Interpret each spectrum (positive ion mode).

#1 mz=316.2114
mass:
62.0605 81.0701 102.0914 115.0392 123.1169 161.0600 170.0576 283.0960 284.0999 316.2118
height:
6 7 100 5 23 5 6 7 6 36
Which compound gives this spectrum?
Ion C16H30NO5+, likely [M+H]+ of C16H29NO5; structure open. Estimated probability 0.87. tR 123 s.
Structure candidates for C16H29NO5 [M+H]+, most likely first: COC(=O)CCC(=O)OCCN1C(C)(C)CC(O)CC1(C)C, p=0.11 | CC1(C)CC(OC(=O)CCCC(=O)O)CC(C)(C)N1CCO (in silico), p=0.03 | COC(=O)CCC(=O)OC1CC(C)(C)N(CCO)C(C)(C)C1 (in silico), p=0.03 | none of these, p=0.83
Peak assignments: 316.2118: C16H30NO5+ precursor | 161.0600: C10H9O2+ (loss of C6H21NO3) | 123.1169: C9H15+ (loss of C7H15NO5) | 115.0392: C5H7O3+ | 102.0914: C5H12NO+ | 81.0701: C6H9+ | 62.0605: C2H8NO+

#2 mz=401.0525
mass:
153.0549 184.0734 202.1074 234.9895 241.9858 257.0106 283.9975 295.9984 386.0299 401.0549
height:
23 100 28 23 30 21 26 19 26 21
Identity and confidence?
Low-mass fragments fit 153.0549 C8H9O3+. tR 124 s.

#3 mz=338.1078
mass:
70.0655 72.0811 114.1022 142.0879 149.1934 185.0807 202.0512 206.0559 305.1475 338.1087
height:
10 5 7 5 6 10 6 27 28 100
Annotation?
Low-mass fragments fit 114.1022 C5H12N3+, 72.0811 C4H10N+, 70.0655 C4H8N+. Possible markers: 70.0655 (proline immonium). tR 124 s.

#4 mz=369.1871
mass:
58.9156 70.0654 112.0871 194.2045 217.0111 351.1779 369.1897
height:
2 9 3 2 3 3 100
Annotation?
Mass differences fit H2O to 351.1779. Low-mass fragments fit 112.0871 C5H10N3+, 70.0654 C4H8N+. Possible markers: 70.0654 (proline immonium). Ranked ion formulas (unconfirmed): C15H25N6O5+, score 0.19. tR 125 s.

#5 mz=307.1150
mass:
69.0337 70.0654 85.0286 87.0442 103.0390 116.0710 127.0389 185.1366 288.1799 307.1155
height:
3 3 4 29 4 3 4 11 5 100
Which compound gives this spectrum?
Best ion formula, uncertain: C14H20NaO6+. Estimated probability 0.78. tR 125 s.
Peak assignments: 307.1155: C14H20NaO6+ precursor | 127.0389: C6H7O3+ (loss of C8H13NaO3) | 103.0390: C4H7O3+ | 87.0442: C4H7O2+ | 85.0286: C4H5O2+ | 69.0337: C4H5O+

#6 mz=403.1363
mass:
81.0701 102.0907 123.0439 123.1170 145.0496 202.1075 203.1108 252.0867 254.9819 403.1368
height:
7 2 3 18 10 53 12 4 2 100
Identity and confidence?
Low-mass fragments fit 123.1170 C9H15+, 123.0439 C7H7O2+, 81.0701 C6H9+. tR 126 s.

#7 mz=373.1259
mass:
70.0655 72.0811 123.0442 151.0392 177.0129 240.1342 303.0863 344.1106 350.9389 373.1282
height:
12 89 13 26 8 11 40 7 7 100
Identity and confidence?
Low-mass fragments fit 123.0442 C7H7O2+, 72.0811 C4H10N+, 70.0655 C4H8N+. tR 126 s.

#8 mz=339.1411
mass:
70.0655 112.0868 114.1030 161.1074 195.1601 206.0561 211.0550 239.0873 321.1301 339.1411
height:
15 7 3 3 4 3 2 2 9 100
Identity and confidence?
Mass differences fit H2O to 321.1301. Ranked ion formulas (unconfirmed): C13H19N6O5+, score 0.70. If right, neutral C13H18N6O5, [M+H]+. If C13H19N6O5+: fragments: 321.1301 C13H17N6O4+, 206.0561 C9H8N3O3+, 195.1601 C10H19N4+, 161.1074 C10H13N2+, 114.1030 C5H12N3+, 112.0868 C5H10N3+, 70.0655 C4H8N+. tR 127 s.

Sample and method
Source: Homo sapiens
Acquired on: Q Exactive
Sample: extract: 50% ethanol; swab type: S3; material: feces; method: C18 RP-UHPLC Q Exactive positive
Title: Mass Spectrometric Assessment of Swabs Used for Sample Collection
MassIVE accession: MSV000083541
